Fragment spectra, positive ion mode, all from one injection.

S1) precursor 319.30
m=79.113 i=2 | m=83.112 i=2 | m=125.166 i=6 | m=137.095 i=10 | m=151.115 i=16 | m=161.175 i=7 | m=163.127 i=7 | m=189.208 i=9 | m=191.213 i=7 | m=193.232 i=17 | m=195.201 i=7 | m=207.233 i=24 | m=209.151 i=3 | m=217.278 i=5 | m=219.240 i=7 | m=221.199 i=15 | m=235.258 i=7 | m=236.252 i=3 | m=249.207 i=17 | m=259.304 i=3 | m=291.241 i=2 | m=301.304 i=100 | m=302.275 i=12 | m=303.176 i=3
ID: Fragments with one fitting formula: 137.095 C9H13O+. Retention time: 1854 s.

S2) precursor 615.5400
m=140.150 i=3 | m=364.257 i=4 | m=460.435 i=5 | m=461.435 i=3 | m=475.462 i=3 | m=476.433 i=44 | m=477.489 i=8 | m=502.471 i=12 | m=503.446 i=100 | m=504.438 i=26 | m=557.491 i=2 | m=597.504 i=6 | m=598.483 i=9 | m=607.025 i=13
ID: Unknown. Retention time: 1258 s.

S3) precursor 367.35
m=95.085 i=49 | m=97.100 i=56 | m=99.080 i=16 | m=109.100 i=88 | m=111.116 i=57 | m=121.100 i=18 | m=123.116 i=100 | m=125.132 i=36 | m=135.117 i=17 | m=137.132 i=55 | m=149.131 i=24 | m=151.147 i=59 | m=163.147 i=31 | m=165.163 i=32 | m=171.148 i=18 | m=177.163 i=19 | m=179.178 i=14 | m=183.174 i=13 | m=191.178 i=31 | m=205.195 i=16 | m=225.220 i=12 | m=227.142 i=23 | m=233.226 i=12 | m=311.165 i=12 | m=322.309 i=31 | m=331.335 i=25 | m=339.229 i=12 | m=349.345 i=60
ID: Fragments with one fitting formula: 151.147 C11H19+, 123.116 C9H15+, 109.100 C8H13+. Retention time: 1781 s.

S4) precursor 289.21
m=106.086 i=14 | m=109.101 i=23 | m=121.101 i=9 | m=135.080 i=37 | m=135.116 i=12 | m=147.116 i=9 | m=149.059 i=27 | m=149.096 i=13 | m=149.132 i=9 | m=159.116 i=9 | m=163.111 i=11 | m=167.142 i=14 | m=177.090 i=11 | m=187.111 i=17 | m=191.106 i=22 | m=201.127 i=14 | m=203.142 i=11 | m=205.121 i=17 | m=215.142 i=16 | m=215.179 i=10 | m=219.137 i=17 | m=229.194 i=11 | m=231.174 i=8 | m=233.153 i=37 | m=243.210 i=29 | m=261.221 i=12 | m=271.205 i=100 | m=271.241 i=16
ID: Fragments with one fitting formula: 167.142 C11H19O+, 109.101 C8H13+, 106.086 C4H12NO2+. Retention time: 999 s.

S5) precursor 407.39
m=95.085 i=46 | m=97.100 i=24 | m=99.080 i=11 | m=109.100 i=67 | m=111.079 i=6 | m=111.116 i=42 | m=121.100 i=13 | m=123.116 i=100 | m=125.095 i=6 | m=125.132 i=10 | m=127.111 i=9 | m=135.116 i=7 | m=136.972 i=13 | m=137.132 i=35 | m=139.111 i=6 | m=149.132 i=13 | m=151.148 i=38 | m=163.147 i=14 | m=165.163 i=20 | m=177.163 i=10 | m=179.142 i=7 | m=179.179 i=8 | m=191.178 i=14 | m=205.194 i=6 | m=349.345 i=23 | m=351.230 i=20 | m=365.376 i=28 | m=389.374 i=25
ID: Fragments with one fitting formula: 123.116 C9H15+, 109.100 C8H13+, 95.085 C7H11+. Retention time: 2068 s.

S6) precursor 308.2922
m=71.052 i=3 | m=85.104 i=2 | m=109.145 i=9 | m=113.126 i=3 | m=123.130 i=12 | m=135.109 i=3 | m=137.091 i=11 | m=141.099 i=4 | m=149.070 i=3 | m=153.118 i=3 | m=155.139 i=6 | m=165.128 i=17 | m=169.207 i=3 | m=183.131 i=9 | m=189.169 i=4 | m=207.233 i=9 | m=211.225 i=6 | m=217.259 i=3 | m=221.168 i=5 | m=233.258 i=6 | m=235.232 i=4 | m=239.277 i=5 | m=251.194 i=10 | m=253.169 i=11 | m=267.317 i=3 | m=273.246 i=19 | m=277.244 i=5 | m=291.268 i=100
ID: Unassigned. Retention time: 1390 s.

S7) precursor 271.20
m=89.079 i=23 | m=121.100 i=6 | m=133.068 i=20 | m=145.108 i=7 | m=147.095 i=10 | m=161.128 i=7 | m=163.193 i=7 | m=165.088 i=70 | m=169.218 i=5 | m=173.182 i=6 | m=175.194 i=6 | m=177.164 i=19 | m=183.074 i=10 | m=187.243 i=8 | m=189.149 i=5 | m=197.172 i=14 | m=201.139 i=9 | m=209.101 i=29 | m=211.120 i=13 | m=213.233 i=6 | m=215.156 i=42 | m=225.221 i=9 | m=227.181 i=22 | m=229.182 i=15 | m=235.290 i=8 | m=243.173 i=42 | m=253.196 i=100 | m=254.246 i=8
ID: Fragments with one fitting formula: 121.100 C9H13+. Retention time: 608 s.

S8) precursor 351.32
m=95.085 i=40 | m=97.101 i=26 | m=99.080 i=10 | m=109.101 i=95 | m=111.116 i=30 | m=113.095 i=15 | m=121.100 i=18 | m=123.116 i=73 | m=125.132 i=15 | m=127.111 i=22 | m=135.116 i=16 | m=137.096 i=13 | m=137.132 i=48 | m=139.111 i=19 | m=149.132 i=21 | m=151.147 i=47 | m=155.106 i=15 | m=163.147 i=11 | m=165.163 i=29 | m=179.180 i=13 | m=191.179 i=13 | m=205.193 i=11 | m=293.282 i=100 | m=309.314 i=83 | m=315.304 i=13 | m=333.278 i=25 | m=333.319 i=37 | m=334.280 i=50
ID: Fragments with one fitting formula: 137.132 C10H17+, 123.116 C9H15+, 109.101 C8H13+. Retention time: 1612 s.

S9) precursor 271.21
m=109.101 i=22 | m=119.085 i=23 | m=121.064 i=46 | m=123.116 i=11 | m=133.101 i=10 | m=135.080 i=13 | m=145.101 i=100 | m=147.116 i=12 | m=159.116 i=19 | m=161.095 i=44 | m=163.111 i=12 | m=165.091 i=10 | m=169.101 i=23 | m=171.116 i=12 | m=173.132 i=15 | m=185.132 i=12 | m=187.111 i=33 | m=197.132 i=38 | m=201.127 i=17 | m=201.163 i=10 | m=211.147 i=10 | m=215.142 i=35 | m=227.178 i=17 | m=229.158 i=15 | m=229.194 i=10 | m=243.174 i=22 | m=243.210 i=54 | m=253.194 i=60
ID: Fragments with one fitting formula: 123.116 C9H15+, 109.101 C8H13+. Retention time: 1050 s.

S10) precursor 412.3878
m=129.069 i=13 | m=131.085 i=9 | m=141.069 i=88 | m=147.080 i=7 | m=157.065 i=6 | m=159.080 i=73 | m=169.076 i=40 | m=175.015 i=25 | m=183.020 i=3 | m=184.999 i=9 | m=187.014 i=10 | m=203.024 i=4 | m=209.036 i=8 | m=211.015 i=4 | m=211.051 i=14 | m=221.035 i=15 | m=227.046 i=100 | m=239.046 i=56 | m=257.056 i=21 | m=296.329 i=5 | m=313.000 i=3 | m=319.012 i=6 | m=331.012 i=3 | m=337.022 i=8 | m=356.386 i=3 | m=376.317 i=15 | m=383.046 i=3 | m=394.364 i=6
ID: Fragments with one fitting formula: 141.069 C11H9+, 131.085 C10H11+, 129.069 C10H9+. Retention time: 1404 s.

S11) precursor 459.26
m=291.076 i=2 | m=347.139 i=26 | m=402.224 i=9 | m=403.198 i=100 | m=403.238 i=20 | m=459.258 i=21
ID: Unassigned. Retention time: 1758 s.

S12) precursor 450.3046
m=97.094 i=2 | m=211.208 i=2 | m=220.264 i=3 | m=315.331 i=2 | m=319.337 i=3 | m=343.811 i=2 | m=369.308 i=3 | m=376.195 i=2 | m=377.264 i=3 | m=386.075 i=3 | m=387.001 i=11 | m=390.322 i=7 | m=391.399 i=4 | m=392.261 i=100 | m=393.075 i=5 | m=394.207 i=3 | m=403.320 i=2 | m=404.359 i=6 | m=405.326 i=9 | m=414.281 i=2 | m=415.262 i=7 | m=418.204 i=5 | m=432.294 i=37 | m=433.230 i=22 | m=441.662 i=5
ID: Unassigned. Retention time: 641 s.

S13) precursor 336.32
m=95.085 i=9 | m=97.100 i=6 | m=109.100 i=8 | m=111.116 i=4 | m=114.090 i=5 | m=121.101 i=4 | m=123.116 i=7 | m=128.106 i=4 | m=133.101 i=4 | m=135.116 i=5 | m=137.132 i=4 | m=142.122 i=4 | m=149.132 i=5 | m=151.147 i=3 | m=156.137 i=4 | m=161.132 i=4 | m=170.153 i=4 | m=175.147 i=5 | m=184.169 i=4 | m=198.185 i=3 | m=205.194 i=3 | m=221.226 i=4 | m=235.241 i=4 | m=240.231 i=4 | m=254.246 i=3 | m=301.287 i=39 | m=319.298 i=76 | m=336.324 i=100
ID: Fragments with one fitting formula: 123.116 C9H15+, 109.100 C8H13+, 95.085 C7H11+. Retention time: 854 s.

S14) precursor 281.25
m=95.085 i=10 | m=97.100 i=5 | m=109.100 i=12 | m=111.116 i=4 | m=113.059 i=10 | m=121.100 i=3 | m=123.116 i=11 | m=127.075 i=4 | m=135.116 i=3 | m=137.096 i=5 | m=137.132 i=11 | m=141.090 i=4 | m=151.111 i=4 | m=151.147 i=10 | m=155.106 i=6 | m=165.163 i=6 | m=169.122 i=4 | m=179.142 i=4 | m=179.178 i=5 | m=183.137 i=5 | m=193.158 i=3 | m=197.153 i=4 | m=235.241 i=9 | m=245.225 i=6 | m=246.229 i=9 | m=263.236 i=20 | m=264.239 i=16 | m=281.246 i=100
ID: No confident match or formula. Retention time: 1208 s.

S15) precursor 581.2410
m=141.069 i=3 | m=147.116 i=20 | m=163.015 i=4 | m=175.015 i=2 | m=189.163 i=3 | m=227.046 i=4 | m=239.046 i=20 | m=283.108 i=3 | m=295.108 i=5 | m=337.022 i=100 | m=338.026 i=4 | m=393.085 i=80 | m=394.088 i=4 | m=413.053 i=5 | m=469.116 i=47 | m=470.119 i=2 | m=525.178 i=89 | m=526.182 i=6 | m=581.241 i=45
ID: Fragments with one fitting formula: 147.116 C11H15+. Retention time: 1073 s.

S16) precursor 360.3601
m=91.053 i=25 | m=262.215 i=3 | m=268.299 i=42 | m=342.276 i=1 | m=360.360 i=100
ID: Fragments with one fitting formula: 91.053 C7H7+. Retention time: 1506 s.

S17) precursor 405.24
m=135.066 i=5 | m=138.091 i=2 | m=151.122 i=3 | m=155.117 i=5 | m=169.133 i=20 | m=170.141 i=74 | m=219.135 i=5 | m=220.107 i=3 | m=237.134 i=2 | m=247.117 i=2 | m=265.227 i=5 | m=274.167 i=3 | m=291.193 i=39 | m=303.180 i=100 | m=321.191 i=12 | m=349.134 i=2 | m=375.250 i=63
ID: Fragments with one fitting formula: 169.133 C9H17N2O+, 155.117 C8H15N2O+. Retention time: 733 s.

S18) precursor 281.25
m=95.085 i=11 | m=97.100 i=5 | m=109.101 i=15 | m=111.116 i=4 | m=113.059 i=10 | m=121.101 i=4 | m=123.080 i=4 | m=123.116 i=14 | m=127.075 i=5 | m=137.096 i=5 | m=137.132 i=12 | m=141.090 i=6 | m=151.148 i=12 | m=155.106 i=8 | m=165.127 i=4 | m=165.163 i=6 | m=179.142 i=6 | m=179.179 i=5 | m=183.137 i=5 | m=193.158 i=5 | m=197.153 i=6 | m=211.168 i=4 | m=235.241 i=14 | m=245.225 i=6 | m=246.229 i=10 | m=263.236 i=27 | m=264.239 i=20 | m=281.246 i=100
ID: No confident match or formula. Retention time: 1271 s.

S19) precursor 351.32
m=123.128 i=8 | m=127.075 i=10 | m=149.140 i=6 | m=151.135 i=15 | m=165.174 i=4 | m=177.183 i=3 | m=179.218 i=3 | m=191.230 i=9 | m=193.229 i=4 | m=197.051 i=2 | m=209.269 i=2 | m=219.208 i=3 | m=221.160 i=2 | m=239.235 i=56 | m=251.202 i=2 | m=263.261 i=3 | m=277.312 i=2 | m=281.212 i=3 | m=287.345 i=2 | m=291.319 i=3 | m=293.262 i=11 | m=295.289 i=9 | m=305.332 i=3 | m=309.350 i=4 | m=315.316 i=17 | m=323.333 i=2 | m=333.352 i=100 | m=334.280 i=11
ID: Fragments with one fitting formula: 149.140 C5H17N4O+, 127.075 C7H11O2+. Retention time: 1340 s.

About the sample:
Species: Homo sapiens
Mass spectrometer: LTQ Orbitrap Velos
Time: 12 h
Treatment: mock infection
Extract: MPLEx chloroform phase (lipids)
Material: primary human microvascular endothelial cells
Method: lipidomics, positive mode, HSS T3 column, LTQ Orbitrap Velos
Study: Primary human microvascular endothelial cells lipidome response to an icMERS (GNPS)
